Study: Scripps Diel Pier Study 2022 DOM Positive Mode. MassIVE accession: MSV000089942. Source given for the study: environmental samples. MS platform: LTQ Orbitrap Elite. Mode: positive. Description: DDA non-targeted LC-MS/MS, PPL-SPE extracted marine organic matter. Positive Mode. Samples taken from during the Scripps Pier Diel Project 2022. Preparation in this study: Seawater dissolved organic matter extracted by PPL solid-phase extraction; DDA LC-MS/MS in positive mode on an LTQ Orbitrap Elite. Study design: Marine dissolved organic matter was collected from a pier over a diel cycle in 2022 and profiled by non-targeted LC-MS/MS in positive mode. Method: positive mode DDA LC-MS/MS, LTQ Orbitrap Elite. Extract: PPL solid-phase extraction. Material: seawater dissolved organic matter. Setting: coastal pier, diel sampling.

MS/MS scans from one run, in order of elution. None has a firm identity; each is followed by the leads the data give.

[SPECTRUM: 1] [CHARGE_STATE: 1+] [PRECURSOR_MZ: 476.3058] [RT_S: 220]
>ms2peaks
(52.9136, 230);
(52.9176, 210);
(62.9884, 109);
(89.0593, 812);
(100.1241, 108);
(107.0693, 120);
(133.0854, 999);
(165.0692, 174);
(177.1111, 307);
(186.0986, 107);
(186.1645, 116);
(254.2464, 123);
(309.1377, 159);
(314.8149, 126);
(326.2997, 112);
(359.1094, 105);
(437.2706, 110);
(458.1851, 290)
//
Assigned ions: 133.0854 C6H13O3+, 89.0593 C4H9O2+. Likely decaethylene glycol, OCCOCCOCCOCCOCCOCCOCCOCCOCCOCCO (C20H42O11, [M+NH4]+).
Ranked candidates for C20H42O11 [M+NH4]+: decaethylene glycol, OCCOCCOCCOCCOCCOCCOCCOCCOCCOCCO, p=81%; something else, p=19%

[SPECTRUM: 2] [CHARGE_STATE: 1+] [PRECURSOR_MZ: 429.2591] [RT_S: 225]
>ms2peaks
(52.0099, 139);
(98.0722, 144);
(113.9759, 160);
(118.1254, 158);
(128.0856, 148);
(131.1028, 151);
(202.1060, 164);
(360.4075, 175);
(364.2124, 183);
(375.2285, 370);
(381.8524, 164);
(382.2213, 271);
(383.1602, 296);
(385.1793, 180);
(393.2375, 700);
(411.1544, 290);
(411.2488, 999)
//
Ion formula C21H37N2O7+; adduct and structure open. This scan alone may not settle the call.

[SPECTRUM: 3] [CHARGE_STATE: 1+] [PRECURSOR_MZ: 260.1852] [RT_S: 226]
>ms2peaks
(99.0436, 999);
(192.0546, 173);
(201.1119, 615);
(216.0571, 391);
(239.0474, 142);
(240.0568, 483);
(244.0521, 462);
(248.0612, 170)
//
Fragments: 201.1119 C10H17O4+, 99.0436 C5H7O2+. Ion formula probably C13H26NO4+.
